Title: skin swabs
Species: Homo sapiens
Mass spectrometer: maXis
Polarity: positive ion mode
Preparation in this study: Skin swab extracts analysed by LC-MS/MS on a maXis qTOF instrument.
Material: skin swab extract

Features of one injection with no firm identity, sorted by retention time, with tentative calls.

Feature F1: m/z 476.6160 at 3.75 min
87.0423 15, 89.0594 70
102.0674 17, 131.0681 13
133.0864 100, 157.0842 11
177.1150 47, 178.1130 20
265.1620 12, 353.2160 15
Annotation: Low-mass fragments fit 89.0594 C4H9O2+, 87.0423 C4H7O2+.

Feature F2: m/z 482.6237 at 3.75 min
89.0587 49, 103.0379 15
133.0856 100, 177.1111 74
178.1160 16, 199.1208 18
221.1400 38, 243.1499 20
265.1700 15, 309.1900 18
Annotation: Low-mass fragments fit 103.0379 C4H7O3+, 89.0587 C4H9O2+.

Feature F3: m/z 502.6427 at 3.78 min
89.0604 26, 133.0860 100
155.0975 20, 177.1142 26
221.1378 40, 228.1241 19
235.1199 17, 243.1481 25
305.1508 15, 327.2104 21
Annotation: Low-mass fragments fit 89.0604 C4H9O2+.

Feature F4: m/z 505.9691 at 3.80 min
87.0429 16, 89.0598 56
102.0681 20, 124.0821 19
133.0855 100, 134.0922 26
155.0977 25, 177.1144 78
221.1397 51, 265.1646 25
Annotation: Low-mass fragments fit 89.0598 C4H9O2+, 87.0429 C4H7O2+.

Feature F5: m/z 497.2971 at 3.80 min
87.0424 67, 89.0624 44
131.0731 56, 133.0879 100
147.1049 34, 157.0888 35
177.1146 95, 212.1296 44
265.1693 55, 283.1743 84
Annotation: Ion formula probably C23H45O11+. This ion alone may not settle the call. Some main peaks are unassigned, so the spectrum may be mixed.

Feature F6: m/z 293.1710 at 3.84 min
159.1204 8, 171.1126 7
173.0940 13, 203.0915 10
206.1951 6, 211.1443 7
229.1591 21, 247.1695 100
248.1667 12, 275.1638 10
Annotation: Ion formula probably C17H25O4+. This scan alone may not settle the call.
Peaks: 275.1638 = C17H23O3+; 247.1695 = C16H23O2+; 229.1591 = C16H21O+; 173.0940 = C12H13O+

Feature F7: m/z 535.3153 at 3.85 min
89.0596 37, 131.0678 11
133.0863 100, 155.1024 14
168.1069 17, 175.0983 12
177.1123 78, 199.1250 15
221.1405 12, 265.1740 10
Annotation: Low-mass fragments fit 89.0596 C4H9O2+.

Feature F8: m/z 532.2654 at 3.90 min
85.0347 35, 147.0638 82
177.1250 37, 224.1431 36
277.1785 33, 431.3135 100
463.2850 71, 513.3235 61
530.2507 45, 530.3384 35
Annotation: No confident match or formula.

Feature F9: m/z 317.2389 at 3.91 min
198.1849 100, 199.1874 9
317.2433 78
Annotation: [M+H]+ of C16H32N2O4, probably 2-[2-(decanoylamino)ethyl-(2-hydroxyethyl)amino]acetic acid, CCCCCCCCCC(=O)NCCN(CCO)CC(=O)O. Likely class: Carboxylic acids and derivatives.
Ranked candidates for C16H32N2O4 [M+H]+: 2-[2-(decanoylamino)ethyl-(2-hydroxyethyl)amino]acetic acid, CCCCCCCCCC(=O)NCCN(CCO)CC(=O)O 0.77; something else 0.23
Peaks: 317.2433 = C16H33N2O4+ (precursor); 198.1849 = C12H24NO+ (*CCNC(=O)CCCCCCCCC)

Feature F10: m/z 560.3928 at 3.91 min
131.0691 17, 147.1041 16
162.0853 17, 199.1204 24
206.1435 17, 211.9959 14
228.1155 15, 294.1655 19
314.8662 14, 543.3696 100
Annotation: Losses from the precursor: NH3 to 543.3696. Ranked ion formulas (unconfirmed): C28H54N3O8+ 0.14.

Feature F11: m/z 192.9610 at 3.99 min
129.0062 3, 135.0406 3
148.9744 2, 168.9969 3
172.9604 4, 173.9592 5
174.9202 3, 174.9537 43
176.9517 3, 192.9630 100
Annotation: Ion formula probably C7H5Cl2O2+. What was isolated is the M+2 isotope of that ion.

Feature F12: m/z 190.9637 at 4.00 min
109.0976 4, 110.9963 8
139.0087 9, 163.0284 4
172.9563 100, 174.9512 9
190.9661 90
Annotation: Reads as inorganic or metal-containing ion.

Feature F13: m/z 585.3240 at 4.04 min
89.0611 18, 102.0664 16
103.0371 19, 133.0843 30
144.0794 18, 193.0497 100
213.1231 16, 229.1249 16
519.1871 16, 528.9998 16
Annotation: Low-mass fragments fit 103.0371 C4H7O3+, 89.0611 C4H9O2+.

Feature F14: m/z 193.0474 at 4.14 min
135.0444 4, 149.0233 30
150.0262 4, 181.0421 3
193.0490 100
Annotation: The ion is C10H9O4+. This scan alone may not settle the call.
Peaks: 193.0490 = C10H9O4+ (precursor); 149.0233 = C8H5O3+; 135.0444 = C8H7O2+

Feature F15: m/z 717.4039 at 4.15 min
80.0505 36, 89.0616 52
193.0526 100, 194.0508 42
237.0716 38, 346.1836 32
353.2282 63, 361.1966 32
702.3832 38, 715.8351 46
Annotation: Low-mass fragments fit 80.0505 C5H6N+.

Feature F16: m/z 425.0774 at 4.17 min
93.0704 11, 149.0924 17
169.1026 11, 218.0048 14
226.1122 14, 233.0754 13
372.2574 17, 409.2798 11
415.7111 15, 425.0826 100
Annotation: Low-mass fragments fit 93.0704 C7H9+.

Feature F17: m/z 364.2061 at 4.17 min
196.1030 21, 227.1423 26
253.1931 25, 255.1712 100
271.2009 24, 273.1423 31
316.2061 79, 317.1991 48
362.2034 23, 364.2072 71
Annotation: Losses from the precursor: C3H9NO2 to 273.1423.

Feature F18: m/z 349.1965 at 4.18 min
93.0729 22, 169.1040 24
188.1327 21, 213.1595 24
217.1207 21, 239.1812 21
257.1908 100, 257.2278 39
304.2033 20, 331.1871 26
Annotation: The ion is C20H29O5+. This scan alone may not settle the call.

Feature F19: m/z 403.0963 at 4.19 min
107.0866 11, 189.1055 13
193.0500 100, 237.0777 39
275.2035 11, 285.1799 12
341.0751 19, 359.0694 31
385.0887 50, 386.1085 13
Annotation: Losses from the precursor: H2O to 385.0887. Low-mass fragments fit 107.0866 C8H11+. Ranked ion formulas (unconfirmed): C19H19N2O6S+ 0.24.

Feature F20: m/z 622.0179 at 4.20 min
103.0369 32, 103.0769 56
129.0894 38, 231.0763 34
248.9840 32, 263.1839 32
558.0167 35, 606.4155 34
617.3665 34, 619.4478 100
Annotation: Low-mass fragments fit 103.0769 C5H11O2+, 103.0369 C4H7O3+.

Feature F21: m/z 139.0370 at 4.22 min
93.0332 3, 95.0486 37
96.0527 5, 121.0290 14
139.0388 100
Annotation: Ion formula probably C7H7O3+.
Ranked candidates for C7H6O3 [M+H]+: 4-Hydroxybenzoic acid, O=C(O)c1ccc(O)cc1 0.08; Salicylic acid, O=C(O)c1ccccc1O 0.04; 3-hydroxybenzoic acid, O=C(O)c1cccc(O)c1 0.03; 1,3-dioxaspiro[3.5]nona-6,7-dien-2-one, O=C1OC2(CC=C=CC2)O1 0.03; something else 0.82
Peaks: 139.0388 = C7H7O3+ (precursor); 121.0290 = C7H5O2+; 95.0486 = C6H7O+; 93.0332 = C6H5O+

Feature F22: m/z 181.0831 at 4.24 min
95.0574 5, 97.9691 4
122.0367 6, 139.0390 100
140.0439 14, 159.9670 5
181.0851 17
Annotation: Ion formula probably C8H14NaO3+. This scan alone may not settle the call. Some main peaks are unassigned, so the spectrum may be mixed.

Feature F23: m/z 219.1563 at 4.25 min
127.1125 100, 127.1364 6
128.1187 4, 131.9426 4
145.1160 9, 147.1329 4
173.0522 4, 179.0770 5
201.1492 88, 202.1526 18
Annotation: Tentatively the lipid MG 8:0 (C11H22O4, [M+H]+).
Peaks: 201.1492 = C11H21O3+; 127.1125 = C8H15O+

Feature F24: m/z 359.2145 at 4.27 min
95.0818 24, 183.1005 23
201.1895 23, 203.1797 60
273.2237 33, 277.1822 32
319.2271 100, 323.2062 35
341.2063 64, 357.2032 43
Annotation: Ion formula probably C20H32NaO4+. This scan alone may not settle the call.
Peaks: 341.2063 = C20H30NaO3+; 277.1822 = C17H25O3+; 273.2237 = C19H29O+; 203.1797 = C15H23+

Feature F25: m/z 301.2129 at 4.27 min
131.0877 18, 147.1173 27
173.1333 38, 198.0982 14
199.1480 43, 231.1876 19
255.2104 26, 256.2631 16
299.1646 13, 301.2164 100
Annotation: Ion formula probably C20H29O2+. This scan alone may not settle the call.

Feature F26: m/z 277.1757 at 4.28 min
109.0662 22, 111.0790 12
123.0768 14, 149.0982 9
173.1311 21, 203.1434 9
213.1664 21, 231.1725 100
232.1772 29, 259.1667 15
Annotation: Ion formula probably C17H25O3+.
Peaks: 259.1667 = C17H23O2+; 231.1725 = C16H23O+; 203.1434 = C14H19O+; 173.1311 = C13H17+; 111.0790 = C7H11O+; 109.0662 = C7H9O+

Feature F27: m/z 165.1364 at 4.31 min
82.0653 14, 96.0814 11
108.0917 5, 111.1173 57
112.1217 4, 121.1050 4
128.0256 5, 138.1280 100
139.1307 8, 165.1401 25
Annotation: Ion formula probably C10H17N2+. This scan alone may not settle the call.
Ranked candidates for C10H16N2 [M+H]+: 2,5-diisocyano-2,5-dimethylhexane, [C-]#[N+]C(C)(C)CCC(C)(C)[N+]#[C-] 0.16; 1,8-diisocyanooctane, [C-]#[N+]CCCCCCCC[N+]#[C-] 0.07; 2,2,5,5-tetramethylhexanedinitrile, CC(C)(C#N)CCC(C)(C)C#N 0.05; something else 0.72
Peaks: 165.1401 = C10H17N2+ (precursor); 138.1280 = C9H16N+; 111.1173 = C8H15+; 96.0814 = C6H10N+; 82.0653 = C5H8N+

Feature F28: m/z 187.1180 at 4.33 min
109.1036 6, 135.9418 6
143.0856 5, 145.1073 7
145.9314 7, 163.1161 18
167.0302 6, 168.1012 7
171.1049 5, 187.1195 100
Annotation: Ion formula probably C10H16N2Na+. This ion alone may not settle the call.

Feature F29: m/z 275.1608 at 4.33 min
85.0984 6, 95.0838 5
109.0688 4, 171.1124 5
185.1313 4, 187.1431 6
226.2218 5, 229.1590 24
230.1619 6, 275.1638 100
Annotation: The ion is C17H23O3+. This scan alone may not settle the call.

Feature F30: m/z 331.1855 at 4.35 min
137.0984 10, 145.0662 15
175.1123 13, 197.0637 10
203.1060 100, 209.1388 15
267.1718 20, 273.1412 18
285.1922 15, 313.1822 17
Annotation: Losses from the precursor: CH2O2 + H2O to 267.1718. Ranked ion formulas (unconfirmed): C15H27N2O6+ 0.11.
